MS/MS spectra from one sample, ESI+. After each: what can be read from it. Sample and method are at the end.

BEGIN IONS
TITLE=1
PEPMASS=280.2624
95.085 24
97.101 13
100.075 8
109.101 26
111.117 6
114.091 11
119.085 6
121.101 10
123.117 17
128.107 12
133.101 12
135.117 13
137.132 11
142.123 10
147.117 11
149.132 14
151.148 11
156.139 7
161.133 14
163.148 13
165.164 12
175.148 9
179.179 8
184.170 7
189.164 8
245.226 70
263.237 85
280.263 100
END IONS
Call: C18H34NO+; most likely C18H33NO as [M+H]+. No structure assigned. Likely class: Fatty Acyls. Retention time: 23.9 min.
Peaks: 280.263 = precursor; 263.237 = C18H31O+ (loss of NH3); 245.226 = C18H29+ (loss of H2O + NH3); 184.170 = C11H22NO+ (loss of C7H12); 179.179 = C13H23+; 165.164 = C12H21+; 163.148 = C12H19+; 156.139 = C9H18NO+; 151.148 = C11H19+; 149.132 = C11H17+; 147.117 = C11H15+; 142.123 = C8H16NO+; 137.132 = C10H17+; 135.117 = C10H15+; 133.101 = C10H13+; 128.107 = C7H14NO+; 123.117 = C9H15+; 121.101 = C9H13+; 119.085 = C9H11+; 114.091 = C6H12NO+; 111.117 = C8H15+; 109.101 = C8H13+; 100.075 = C5H10NO+; 97.101 = C7H13+; 95.085 = C7H11+

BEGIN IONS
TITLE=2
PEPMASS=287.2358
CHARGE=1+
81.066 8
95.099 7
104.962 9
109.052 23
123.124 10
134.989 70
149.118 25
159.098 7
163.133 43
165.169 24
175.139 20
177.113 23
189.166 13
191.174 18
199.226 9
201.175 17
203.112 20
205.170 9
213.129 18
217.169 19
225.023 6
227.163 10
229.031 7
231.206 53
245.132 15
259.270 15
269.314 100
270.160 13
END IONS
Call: No confident match or formula. Retention time: 22.9 min.

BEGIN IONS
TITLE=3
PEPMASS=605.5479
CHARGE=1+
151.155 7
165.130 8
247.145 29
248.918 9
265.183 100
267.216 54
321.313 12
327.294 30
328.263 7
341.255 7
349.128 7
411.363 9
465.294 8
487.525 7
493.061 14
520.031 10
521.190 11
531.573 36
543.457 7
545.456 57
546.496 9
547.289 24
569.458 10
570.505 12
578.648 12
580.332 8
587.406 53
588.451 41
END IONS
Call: Ion formula probably C39H73O4+. Retention time: 25.7 min.

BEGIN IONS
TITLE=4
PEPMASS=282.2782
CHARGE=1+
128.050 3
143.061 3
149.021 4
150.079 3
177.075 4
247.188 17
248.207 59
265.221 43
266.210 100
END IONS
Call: Ion formula probably C18H36NO+. Much of the strong signal is not assigned to this ion. Retention time: 21.9 min.

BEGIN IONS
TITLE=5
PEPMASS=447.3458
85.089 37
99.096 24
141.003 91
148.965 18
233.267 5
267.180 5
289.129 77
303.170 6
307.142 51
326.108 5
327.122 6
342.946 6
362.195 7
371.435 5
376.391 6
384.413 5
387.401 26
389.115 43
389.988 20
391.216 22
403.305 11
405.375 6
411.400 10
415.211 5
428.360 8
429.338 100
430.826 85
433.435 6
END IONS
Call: Ion formula probably C28H47O4+. Much of the strong signal is not assigned to this ion. Retention time: 25.9 min.

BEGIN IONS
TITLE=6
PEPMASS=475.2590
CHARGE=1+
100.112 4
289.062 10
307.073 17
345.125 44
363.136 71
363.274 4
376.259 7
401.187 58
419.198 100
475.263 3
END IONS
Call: Precursor loses C4H8 to 419.198. Formula candidates: C29H35N2O4+ (85% of fragment height). Retention time: 23.6 min.

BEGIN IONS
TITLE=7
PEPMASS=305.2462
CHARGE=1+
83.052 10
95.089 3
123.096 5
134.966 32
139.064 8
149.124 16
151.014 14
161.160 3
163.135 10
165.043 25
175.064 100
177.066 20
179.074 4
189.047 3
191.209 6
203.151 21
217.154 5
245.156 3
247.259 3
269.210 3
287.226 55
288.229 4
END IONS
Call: Ion formula C20H33O2+; adduct and structure open. A better scan would help confirm this. Much of the strong signal is not assigned to this ion. Retention time: 26.6 min.

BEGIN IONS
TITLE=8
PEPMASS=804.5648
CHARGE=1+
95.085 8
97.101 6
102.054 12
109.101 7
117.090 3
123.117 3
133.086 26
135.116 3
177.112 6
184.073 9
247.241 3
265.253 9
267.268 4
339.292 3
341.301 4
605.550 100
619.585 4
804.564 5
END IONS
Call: Small ions: 133.086 C6H13O3+, 109.101 C8H13+, 102.054 C4H8NO2+, 97.101 C7H13+, 95.085 C7H11+. Commonly read as 133.086 (polyethylene glycol unit), though other structures fit. Retention time: 21.1 min.

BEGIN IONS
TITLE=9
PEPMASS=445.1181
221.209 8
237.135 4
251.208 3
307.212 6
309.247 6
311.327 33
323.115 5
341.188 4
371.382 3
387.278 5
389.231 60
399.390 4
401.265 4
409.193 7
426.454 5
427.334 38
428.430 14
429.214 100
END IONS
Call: Likely siloxane background ion. A better scan would help confirm this. Retention time: 25.7 min.

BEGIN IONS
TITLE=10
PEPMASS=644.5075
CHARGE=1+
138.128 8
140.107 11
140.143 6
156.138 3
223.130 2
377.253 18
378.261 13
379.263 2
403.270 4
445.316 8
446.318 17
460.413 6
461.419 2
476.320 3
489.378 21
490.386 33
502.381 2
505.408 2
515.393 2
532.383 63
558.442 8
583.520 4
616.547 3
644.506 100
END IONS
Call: Formula candidates: C36H70NO8+ (81% of fragment height). Under C36H70NO8+: peaks explained: 532.383 C28H54NO8+, 489.378 C27H53O7+, 476.320 C24H46NO8+, 445.316 C24H45O7+, 403.270 C21H39O7+, 377.253 C19H37O7+, 156.138 C9H18NO+, 140.143 C9H18N+, 140.107 C8H14NO+, 138.128 C9H16N+. Retention time: 22.6 min.

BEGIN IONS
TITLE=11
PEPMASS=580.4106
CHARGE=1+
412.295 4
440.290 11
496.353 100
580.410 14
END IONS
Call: Ion formula probably C35H54N3O4+. Retention time: 26.7 min.
Peaks: 580.410 = precursor; 496.353 = C30H46N3O3+ (loss of C5H8O); 440.290 = C26H38N3O3+; 412.295 = C25H38N3O2+

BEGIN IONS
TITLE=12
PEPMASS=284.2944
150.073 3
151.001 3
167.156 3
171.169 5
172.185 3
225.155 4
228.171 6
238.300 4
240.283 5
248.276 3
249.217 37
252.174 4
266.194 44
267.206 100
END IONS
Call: Ion formula probably C18H38NO+. Much of the strong signal is not assigned to this ion. Retention time: 24.1 min.

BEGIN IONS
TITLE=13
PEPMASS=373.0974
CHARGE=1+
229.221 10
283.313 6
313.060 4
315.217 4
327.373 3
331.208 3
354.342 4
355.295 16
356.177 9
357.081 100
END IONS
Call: Formula candidates: C20H16F3N2S+ (30% of fragment height). Retention time: 25.3 min.

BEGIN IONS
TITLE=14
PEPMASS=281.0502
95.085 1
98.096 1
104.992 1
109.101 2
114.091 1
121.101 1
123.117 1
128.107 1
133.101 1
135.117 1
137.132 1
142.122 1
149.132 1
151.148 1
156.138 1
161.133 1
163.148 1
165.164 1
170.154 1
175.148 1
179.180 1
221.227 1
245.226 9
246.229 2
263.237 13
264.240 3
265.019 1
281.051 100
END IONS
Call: Not annotated. Retention time: 21.1 min.

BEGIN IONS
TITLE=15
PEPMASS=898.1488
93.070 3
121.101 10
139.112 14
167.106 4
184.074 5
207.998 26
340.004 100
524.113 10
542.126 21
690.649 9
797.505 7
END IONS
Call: Small ions: 139.112 C9H15O+, 121.101 C9H13+. Retention time: 23.2 min.

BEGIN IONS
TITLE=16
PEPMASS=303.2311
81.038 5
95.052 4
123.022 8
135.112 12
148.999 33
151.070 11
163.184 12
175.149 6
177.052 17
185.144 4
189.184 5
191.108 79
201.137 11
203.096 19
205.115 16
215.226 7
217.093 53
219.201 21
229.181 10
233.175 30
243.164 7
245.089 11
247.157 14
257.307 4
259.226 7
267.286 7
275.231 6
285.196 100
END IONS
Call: Ion formula C20H31O2+; adduct and structure open. A better scan would help confirm this. Much of the strong signal is not assigned to this ion. Retention time: 24.5 min.

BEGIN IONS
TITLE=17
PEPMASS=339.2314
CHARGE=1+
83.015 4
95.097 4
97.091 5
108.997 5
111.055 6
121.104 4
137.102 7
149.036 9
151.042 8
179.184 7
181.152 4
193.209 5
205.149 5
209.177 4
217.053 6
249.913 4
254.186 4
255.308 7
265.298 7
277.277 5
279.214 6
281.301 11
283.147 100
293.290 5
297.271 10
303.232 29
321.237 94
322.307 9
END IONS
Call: Ion formula C23H31O2+; adduct and structure open. A better scan would help confirm this. Much of the strong signal is not assigned to this ion. Retention time: 24.1 min.

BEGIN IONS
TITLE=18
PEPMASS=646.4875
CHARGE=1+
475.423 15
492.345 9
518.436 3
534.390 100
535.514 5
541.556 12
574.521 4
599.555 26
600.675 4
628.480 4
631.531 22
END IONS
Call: No annotation. Retention time: 23.9 min.

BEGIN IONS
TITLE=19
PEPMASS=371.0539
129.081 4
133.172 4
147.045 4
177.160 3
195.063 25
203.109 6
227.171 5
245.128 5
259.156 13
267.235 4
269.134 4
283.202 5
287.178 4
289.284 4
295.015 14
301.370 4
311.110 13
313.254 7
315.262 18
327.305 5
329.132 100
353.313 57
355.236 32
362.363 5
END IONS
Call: Likely metal adduct ion. A better scan would help confirm this. Retention time: 20.3 min.

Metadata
Species: Homo sapiens
Mass spectrometer: LTQ Orbitrap Velos
Material: Calu-3 2B4 cells
Treatment: MERS-CoV expressing RFP infection
Time: 0 hours
Method: lipidomics, positive mode
Title: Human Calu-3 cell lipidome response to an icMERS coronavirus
